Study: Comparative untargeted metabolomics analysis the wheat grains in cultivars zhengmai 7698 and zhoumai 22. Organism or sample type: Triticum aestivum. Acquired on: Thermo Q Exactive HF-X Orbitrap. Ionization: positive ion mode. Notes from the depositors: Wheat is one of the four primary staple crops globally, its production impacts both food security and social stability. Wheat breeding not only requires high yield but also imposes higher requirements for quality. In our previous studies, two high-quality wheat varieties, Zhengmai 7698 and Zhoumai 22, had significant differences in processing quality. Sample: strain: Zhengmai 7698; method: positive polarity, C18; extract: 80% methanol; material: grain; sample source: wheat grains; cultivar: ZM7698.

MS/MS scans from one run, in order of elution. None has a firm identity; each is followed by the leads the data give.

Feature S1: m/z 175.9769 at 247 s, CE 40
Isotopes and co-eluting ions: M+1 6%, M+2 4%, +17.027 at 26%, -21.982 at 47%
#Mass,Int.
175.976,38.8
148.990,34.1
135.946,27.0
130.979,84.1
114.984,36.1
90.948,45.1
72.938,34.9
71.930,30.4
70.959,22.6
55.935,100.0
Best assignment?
Likely inorganic or metal-containing ion.

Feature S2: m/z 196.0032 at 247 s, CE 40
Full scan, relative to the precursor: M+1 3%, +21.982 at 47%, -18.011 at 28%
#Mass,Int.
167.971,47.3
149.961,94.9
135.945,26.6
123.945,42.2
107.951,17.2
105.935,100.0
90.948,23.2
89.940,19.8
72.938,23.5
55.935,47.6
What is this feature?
Likely inorganic or metal-containing ion.

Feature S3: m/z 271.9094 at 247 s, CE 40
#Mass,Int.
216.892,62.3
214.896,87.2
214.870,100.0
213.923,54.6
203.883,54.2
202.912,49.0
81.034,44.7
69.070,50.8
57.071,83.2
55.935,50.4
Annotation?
Likely inorganic or metal-containing ion. The spectrum may be mixed.

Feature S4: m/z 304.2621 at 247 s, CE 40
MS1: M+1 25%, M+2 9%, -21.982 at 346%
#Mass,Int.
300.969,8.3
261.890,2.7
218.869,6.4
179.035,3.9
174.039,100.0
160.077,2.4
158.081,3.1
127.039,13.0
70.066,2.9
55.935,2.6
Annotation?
Composition C18H35NNaO+; not identified further. This ion alone may not settle the call. Some main peaks are unassigned, so the spectrum may be mixed.

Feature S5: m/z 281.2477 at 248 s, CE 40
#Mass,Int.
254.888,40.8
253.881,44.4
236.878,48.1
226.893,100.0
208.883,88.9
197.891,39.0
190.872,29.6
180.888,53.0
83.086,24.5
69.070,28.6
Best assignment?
Best ion formula, uncertain: C18H33O2+. This spectrum alone may not be enough to confirm it. Some main peaks are unassigned, so the spectrum may be mixed. The spectrum may be mixed.

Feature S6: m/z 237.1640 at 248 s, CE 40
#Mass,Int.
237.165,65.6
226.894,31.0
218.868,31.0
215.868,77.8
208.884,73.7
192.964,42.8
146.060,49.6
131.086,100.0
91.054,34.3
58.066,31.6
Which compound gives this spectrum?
Low-mass fragments fit 131.086 C10H11+, 91.054 C7H7+, 58.066 C3H8N+. The spectrum may be mixed.

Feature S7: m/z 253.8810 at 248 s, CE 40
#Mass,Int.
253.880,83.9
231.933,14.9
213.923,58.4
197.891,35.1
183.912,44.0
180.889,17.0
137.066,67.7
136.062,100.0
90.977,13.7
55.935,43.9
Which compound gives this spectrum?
Likely inorganic or metal-containing ion. The spectrum may be mixed.

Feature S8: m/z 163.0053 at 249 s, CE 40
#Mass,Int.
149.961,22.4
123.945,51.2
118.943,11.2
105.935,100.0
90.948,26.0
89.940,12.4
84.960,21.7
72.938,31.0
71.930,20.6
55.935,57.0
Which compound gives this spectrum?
Likely inorganic or metal-containing ion. The spectrum may be mixed.
